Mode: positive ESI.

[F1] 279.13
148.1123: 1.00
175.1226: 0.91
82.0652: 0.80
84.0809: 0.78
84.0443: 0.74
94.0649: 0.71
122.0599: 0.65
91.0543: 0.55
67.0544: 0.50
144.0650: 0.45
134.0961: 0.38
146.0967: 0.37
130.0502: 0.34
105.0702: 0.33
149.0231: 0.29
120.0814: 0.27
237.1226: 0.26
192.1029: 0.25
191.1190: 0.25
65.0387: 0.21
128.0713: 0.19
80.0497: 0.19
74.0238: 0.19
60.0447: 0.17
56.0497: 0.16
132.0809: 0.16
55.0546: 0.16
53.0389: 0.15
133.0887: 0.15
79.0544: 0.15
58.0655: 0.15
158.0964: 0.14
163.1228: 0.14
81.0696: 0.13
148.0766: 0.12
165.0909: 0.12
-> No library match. No confident formula. Low-mass fragments fit 148.1123 C10H14N+, 122.0599 C7H8NO+, 94.0649 C6H8N+, 91.0543 C7H7+, 84.0809 C5H10N+, 84.0443 C4H6NO+, 82.0652 C5H8N+, 67.0544 C5H7+. Retention time: 263 s.

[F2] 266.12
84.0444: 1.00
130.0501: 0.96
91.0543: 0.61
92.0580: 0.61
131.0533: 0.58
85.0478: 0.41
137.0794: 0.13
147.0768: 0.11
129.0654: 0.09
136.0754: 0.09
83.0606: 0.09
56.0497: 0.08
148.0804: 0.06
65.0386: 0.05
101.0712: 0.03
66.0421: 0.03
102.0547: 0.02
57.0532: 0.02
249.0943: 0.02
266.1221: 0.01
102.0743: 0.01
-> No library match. No confident formula. Low-mass fragments fit 136.0754 C8H10NO+, 129.0654 C5H9N2O2+, 91.0543 C7H7+, 84.0444 C4H6NO+, 65.0386 C5H5+, 56.0497 C3H6N+. Retention time: 263 s.

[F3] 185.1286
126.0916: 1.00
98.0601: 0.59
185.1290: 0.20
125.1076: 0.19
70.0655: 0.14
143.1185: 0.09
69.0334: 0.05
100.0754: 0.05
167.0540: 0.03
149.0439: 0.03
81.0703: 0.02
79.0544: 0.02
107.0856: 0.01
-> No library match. No confident formula. Low-mass fragments fit 126.0916 C7H12NO+, 125.1076 C7H13N2+, 98.0601 C5H8NO+, 70.0655 C4H8N+, 69.0334 C4H5O+. Retention time: 263 s.

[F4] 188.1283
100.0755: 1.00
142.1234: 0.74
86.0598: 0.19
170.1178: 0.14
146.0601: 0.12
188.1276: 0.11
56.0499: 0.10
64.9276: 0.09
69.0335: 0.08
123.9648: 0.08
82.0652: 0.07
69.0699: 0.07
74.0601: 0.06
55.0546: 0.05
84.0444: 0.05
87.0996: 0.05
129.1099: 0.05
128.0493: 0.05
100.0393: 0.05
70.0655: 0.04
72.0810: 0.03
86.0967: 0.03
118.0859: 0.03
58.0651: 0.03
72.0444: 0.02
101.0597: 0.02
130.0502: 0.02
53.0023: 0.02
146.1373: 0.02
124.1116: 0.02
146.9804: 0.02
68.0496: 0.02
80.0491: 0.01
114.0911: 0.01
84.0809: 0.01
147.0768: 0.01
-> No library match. No confident formula. Low-mass fragments fit 170.1178 C9H16NO2+, 100.0755 C5H10NO+, 86.0598 C4H8NO+, 82.0652 C5H8N+, 74.0601 C3H8NO+, 69.0699 C5H9+, 69.0335 C4H5O+, 56.0499 C3H6N+. Retention time: 263 s.

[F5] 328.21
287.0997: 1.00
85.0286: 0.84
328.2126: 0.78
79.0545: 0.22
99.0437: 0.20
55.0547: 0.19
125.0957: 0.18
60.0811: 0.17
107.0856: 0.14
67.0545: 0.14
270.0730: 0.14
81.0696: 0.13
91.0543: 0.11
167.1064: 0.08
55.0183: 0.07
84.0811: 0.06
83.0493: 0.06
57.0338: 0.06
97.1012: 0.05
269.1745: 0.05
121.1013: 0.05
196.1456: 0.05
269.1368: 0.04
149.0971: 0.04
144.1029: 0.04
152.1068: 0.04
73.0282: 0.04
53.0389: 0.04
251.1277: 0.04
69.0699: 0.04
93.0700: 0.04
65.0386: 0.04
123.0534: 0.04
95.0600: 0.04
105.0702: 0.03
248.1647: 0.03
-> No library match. No confident formula. Low-mass fragments fit 125.0957 C8H13O+, 107.0856 C8H11+, 99.0437 C5H7O2+, 85.0286 C4H5O2+, 79.0545 C6H7+, 67.0545 C5H7+, 60.0811 C3H10N+, 55.0547 C4H7+. Retention time: 264 s.

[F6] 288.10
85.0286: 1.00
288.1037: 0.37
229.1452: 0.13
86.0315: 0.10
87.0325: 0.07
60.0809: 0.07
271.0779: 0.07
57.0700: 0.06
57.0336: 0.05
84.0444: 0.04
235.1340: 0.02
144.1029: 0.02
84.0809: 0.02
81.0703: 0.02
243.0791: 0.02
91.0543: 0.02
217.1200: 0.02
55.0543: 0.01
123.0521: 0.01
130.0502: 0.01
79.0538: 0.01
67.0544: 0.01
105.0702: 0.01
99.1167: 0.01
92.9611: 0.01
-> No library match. No confident formula. Low-mass fragments fit 85.0286 C4H5O2+, 60.0809 C3H10N+, 57.0700 C4H9+, 57.0336 C3H5O+. Retention time: 265 s.

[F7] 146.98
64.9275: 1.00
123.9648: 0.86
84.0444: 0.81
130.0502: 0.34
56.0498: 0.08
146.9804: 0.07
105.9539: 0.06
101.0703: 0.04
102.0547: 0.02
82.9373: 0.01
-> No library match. No confident formula. Retention time: 265 s.

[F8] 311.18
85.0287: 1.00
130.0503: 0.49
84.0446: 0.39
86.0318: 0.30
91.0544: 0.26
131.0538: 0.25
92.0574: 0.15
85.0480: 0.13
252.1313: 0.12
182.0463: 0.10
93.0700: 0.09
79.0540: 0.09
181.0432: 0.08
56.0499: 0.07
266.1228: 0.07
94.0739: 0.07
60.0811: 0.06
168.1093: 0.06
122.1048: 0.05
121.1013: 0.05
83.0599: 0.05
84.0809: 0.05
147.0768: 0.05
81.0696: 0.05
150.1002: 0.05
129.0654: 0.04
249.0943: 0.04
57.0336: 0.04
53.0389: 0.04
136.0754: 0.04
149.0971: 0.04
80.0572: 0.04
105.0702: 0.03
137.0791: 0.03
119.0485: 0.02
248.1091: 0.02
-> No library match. No confident formula. Low-mass fragments fit 121.1013 C9H13+, 93.0700 C7H9+, 91.0544 C7H7+, 85.0287 C4H5O2+, 84.0446 C4H6NO+, 79.0540 C6H7+, 60.0811 C3H10N+, 56.0499 C3H6N+. Retention time: 266 s.

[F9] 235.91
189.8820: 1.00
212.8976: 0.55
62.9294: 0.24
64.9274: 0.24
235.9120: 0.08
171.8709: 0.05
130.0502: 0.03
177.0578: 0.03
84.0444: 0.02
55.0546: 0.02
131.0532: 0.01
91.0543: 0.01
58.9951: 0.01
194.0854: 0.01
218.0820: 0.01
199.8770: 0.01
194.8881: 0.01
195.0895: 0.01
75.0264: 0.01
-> Reads as inorganic or metal-containing ion. Retention time: 267 s.

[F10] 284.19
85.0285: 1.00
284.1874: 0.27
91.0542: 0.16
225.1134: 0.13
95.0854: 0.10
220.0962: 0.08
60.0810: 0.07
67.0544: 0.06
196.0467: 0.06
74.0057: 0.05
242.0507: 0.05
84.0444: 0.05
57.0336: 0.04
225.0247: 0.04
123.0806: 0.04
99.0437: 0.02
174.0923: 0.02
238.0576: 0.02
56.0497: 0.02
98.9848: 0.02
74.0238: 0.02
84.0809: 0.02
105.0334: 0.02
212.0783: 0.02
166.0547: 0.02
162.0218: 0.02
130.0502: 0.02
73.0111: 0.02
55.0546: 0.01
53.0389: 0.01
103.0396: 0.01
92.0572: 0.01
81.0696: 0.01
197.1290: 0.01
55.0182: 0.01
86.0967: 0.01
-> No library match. No confident formula. Low-mass fragments fit 95.0854 C7H11+, 91.0542 C7H7+, 67.0544 C5H7+, 60.0810 C3H10N+. Retention time: 267 s.

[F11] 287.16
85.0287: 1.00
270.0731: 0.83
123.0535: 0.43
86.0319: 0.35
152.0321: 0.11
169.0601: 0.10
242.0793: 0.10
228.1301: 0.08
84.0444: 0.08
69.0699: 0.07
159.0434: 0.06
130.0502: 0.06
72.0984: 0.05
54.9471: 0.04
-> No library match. No confident formula. Low-mass fragments fit 130.0502 C5H8NO3+, 85.0287 C4H5O2+, 84.0444 C4H6NO+, 69.0699 C5H9+. Retention time: 270 s.

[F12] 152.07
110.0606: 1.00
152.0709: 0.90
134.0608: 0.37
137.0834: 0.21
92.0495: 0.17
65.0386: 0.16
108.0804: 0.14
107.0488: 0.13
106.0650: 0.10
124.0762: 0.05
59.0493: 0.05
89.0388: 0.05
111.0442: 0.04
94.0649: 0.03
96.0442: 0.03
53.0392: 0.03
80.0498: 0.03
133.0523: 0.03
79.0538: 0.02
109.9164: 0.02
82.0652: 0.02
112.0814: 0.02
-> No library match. No confident formula. Low-mass fragments fit 124.0762 C7H10NO+, 108.0804 C7H10N+, 107.0488 C7H7O+, 106.0650 C7H8N+, 92.0495 C6H6N+, 65.0386 C5H5+, 59.0493 C3H7O+. Retention time: 270 s.

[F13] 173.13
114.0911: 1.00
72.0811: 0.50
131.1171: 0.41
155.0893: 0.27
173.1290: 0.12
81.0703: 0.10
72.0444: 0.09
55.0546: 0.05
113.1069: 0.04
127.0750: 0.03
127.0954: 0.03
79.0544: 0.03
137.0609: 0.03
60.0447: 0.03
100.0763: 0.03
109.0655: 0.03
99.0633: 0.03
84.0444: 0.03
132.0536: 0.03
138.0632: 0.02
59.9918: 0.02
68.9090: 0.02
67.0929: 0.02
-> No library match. No confident formula. Low-mass fragments fit 114.0911 C6H12NO+, 81.0703 C6H9+, 72.0811 C4H10N+, 72.0444 C3H6NO+, 55.0546 C4H7+. Retention time: 272 s.

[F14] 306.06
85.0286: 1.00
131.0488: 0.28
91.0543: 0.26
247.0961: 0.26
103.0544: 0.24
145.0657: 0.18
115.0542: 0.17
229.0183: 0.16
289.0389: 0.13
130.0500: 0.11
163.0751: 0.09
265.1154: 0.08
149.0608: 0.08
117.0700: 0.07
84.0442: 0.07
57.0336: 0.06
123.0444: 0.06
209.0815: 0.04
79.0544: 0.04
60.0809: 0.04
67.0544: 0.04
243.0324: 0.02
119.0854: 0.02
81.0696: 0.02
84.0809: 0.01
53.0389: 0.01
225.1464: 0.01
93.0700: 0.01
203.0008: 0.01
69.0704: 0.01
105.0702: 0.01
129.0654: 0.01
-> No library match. No confident formula. Low-mass fragments fit 131.0488 C9H7O+, 130.0500 C5H8NO3+, 117.0700 C9H9+, 115.0542 C9H7+, 103.0544 C8H7+, 91.0543 C7H7+, 85.0286 C4H5O2+, 84.0442 C4H6NO+. Retention time: 273 s.

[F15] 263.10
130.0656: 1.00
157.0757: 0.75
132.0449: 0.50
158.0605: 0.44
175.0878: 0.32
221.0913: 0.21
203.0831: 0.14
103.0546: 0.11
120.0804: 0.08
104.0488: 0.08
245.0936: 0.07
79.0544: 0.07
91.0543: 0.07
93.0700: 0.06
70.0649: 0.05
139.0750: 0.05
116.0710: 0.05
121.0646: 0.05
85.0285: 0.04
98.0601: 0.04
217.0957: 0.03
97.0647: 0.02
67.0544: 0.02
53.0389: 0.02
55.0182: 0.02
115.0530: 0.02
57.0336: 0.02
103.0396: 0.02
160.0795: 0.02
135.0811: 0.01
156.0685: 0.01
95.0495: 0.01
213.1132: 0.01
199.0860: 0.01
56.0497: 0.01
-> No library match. No confident formula. Low-mass fragments fit 120.0804 C8H10N+, 116.0710 C5H10NO2+, 103.0546 C8H7+, 93.0700 C7H9+, 91.0543 C7H7+, 79.0544 C6H7+, 70.0649 C4H8N+. Retention time: 274 s.

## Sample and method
Species: Homo sapiens
Instrument: Q Exactive
Study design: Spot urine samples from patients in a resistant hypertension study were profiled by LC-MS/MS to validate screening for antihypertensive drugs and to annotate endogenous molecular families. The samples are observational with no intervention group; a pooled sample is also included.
Extract: chloroform/methanol/water (1:3:1)
Clinical group: resistant hypertension patients
Material: urine
Method: pHILIC, Q Exactive, positive mode MS/MS
Smoking: ExSmoker
Data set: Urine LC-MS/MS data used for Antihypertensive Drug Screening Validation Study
